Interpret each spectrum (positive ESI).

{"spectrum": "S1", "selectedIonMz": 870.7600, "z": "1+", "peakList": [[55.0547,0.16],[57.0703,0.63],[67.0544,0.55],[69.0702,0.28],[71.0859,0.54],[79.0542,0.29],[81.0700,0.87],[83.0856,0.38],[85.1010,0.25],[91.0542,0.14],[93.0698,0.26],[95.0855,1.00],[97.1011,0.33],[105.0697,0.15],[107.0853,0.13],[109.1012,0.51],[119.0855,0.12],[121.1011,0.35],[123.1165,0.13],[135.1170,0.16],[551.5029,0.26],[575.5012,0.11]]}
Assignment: By mass alone: 95.0855 C7H11+, 81.0700 C6H9+, 71.0859 C5H11+, 67.0544 C5H7+, 57.0703 C4H9+. RT = 596 s

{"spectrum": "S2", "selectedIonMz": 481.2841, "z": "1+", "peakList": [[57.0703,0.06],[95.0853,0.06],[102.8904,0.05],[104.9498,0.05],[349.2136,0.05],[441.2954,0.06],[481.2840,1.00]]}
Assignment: Composition C28H43NaO3P+; not identified further. This ion alone may not settle the call. RT = 569 s

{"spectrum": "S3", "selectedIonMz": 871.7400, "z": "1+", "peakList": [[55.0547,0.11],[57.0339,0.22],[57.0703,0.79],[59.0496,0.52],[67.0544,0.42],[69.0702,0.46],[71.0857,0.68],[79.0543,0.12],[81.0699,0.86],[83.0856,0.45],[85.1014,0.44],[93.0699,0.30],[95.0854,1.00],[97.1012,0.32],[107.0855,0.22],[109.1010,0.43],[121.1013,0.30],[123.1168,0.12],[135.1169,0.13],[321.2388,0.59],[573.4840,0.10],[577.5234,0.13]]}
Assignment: Best ion formula, uncertain: C53H100NaO7+. RT = 626 s

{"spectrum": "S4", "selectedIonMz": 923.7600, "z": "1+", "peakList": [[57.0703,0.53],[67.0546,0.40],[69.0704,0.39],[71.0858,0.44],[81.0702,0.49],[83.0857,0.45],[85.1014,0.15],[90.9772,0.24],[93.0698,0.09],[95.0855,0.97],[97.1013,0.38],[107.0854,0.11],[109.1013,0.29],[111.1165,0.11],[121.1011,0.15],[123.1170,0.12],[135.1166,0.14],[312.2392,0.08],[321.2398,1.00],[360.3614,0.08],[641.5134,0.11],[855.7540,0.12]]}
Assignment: By mass alone: 95.0855 C7H11+, 83.0857 C6H11+, 81.0702 C6H9+, 71.0858 C5H11+, 57.0703 C4H9+. RT = 687 s

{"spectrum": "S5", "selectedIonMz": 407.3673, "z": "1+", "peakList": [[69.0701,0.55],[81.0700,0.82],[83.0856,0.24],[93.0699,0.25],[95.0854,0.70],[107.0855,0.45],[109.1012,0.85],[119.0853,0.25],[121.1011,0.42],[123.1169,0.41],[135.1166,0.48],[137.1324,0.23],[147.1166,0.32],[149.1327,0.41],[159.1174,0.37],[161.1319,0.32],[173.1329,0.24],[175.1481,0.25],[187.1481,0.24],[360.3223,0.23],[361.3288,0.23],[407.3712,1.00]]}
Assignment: By mass alone: 135.1166 C10H15+, 109.1012 C8H13+, 95.0854 C7H11+, 81.0700 C6H9+, 69.0701 C5H9+. Ranked ion formulas (unconfirmed): C30H47+ (score 0.77, explains 88%). RT = 545 s

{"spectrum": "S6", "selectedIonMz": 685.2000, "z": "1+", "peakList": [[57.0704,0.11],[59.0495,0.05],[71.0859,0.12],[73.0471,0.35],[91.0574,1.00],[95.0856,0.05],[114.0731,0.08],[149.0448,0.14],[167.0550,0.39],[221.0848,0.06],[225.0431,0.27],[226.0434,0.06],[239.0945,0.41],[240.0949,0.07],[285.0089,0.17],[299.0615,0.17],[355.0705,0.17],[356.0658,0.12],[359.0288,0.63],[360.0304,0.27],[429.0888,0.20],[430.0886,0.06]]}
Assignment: By mass alone: 149.0448 C5H9O5+, 71.0859 C5H11+, 59.0495 C3H7O+, 57.0704 C4H9+. RT = 680 s

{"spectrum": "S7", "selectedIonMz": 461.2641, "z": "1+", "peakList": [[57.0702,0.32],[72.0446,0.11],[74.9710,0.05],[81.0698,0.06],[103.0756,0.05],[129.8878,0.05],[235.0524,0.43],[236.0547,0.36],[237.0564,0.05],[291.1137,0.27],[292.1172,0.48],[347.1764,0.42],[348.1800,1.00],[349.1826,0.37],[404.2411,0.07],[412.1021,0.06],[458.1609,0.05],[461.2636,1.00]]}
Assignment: By mass alone: 81.0698 C6H9+, 72.0446 C3H6NO+, 57.0702 C4H9+. RT = 570 s

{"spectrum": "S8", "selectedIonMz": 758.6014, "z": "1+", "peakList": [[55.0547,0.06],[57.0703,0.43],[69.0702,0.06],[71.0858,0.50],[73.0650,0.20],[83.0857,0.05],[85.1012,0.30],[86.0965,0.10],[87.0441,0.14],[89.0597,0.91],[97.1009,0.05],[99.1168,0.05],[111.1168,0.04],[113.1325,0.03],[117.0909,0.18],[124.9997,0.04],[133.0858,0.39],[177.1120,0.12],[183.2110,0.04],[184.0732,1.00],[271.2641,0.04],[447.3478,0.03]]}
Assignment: By mass alone: 133.0858 C6H13O3+, 89.0597 C4H9O2+, 85.1012 C6H13+, 71.0858 C5H11+, 57.0703 C4H9+. Commonly read as 133.0858 (polyethylene glycol unit), 89.0597 (polyethylene glycol unit), though other structures fit. RT = 537 s

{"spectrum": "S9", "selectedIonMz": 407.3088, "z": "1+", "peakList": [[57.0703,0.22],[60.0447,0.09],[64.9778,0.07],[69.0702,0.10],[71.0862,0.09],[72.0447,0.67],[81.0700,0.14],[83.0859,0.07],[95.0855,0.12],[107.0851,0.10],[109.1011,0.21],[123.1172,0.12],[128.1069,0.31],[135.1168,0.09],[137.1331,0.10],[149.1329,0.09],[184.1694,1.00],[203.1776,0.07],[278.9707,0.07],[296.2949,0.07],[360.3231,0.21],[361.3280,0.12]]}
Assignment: By mass alone: 128.1069 C7H14NO+, 109.1011 C8H13+, 81.0700 C6H9+, 72.0447 C3H6NO+, 57.0703 C4H9+. Ranked ion formulas (unconfirmed): C24H43N2OS+ (score 0.12, explains 83%). RT = 561 s

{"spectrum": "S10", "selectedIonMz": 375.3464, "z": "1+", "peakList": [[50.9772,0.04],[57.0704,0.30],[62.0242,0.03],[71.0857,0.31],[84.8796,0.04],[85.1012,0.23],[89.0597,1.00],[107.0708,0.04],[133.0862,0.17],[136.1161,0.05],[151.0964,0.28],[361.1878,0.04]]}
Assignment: [M+H]+ of C22H46O4; a weak lead is 1-[2-[2-(2-butoxyethoxy)ethoxy]ethoxy]dodecane, CCCCCCCCCCCCOCCOCCOCCOCCCC or something close to it. RT = 547 s.
Chance of each structure for C22H46O4 [M+H]+: 1-[2-[2-(2-butoxyethoxy)ethoxy]ethoxy]dodecane, CCCCCCCCCCCCOCCOCCOCCOCCCC (0.61); 2-[2-(2-hexadecoxyethoxy)ethoxy]ethanol, CCCCCCCCCCCCCCCCOCCOCCOCCO (0.09); not listed (0.30)

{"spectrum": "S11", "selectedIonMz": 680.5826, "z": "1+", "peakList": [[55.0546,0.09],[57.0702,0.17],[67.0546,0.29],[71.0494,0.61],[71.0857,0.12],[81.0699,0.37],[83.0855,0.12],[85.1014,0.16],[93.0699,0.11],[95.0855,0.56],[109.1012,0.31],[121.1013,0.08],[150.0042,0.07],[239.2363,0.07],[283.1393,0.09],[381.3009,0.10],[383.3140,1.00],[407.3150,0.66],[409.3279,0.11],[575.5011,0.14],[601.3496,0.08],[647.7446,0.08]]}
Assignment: Fragments: 407.3150 C25H43O4+, 95.0855 C7H11+, 81.0699 C6H9+, 71.0494 C4H7O+. Composition C41H78NO6+; not identified further. Likely class: Glycerolipids. RT = 582 s

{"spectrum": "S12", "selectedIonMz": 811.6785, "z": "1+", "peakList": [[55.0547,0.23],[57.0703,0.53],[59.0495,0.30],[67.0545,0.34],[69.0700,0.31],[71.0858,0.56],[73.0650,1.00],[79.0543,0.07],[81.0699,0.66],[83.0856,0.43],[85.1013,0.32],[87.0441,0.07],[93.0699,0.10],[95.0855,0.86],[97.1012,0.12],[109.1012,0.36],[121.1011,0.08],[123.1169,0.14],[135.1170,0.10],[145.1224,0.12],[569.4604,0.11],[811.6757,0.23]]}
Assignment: Best ion formula, uncertain: C50H92NaO6+. RT = 608 s

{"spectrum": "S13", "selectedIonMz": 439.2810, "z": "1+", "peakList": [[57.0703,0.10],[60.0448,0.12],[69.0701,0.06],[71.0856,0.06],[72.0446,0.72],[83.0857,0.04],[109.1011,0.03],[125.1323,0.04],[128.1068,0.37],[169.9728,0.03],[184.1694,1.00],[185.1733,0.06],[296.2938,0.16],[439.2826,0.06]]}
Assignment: By mass alone: 128.1068 C7H14NO+, 72.0446 C3H6NO+, 69.0701 C5H9+, 60.0448 C2H6NO+, 57.0703 C4H9+. Ranked ion formulas (unconfirmed): C23H39N2O6+ (score 0.40, explains 90%); C24H43N2OS2+ (score 0.11, explains 93%). RT = 570 s

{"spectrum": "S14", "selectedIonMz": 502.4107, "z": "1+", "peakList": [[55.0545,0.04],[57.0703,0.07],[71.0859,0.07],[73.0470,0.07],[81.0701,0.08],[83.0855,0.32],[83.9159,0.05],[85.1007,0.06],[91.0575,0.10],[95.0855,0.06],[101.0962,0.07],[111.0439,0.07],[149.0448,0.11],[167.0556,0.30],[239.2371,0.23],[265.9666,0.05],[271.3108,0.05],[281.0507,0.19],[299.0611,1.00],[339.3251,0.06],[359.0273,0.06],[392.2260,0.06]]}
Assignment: By mass alone: 149.0448 C5H9O5+, 111.0439 C6H7O2+, 83.0855 C6H11+, 81.0701 C6H9+, 57.0703 C4H9+. RT = 566 s

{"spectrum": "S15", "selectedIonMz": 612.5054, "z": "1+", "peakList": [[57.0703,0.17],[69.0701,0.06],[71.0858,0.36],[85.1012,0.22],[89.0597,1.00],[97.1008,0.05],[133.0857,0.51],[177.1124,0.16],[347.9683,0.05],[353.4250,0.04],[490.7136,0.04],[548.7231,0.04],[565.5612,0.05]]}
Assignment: [M+NH4]+ of C32H66O9; a weak lead is CCCCCCCCCCCCCCCCOCCOCCOCCOCCOCCOCCOCCOCCO or something close to it. RT = 544 s.
Chance of each structure for C32H66O9 [M+NH4]+: CCCCCCCCCCCCCCCCOCCOCCOCCOCCOCCOCCOCCOCCO (0.69); not listed (0.31)

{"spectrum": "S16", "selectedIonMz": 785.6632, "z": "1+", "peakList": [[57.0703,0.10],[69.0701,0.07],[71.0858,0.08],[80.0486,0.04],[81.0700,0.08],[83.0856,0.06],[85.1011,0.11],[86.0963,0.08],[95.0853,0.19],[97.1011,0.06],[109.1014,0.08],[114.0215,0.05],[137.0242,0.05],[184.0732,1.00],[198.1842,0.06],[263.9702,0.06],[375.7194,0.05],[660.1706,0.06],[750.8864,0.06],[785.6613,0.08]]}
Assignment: By mass alone: 109.1014 C8H13+, 95.0853 C7H11+, 85.1011 C6H13+, 81.0700 C6H9+, 57.0703 C4H9+. RT = 570 s

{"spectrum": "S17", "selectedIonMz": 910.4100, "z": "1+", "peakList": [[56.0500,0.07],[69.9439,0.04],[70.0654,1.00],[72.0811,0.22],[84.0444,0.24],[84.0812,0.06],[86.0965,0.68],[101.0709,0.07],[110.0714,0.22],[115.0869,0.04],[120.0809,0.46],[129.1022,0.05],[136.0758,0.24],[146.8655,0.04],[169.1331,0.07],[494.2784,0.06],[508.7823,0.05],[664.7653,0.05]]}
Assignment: By mass alone: 136.0758 C8H10NO+, 120.0809 C8H10N+, 86.0965 C5H12N+, 84.0444 C4H6NO+, 70.0654 C4H8N+. Commonly read as 136.0758 (tyrosine immonium), 120.0809 (phenylalanine immonium), 86.0965 (leucine or isoleucine immonium), though other structures fit. RT = 722 s

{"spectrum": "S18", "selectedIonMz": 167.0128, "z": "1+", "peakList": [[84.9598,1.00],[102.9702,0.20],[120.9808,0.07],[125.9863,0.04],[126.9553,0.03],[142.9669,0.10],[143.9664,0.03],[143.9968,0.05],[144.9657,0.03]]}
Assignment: Reads as inorganic or metal-containing ion. RT = 745 s

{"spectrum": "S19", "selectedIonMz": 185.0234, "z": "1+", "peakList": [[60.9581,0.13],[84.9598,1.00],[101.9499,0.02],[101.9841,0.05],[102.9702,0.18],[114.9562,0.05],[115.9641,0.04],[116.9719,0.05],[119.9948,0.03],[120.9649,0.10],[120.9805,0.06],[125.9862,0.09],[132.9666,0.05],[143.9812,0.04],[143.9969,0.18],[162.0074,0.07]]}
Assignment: Probably not a sample metabolite as such: calcium adduct ion, CaC5H9N2O3+. RT = 722 s

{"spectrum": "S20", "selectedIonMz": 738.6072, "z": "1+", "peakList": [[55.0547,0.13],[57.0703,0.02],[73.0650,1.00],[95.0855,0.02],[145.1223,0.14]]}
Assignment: By mass alone: 145.1223 C8H17O2+, 73.0650 C4H9O+, 55.0547 C4H7+. RT = 582 s

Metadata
Source given for the study: food fermentation metagenome
Mass spectrometer: Q Exactive
Preparation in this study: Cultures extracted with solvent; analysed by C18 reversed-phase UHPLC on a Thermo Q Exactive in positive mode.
Sample: method: C18 RP-UHPLC positive, Q Exactive
Dataset: cheese cultures - Jan 2018
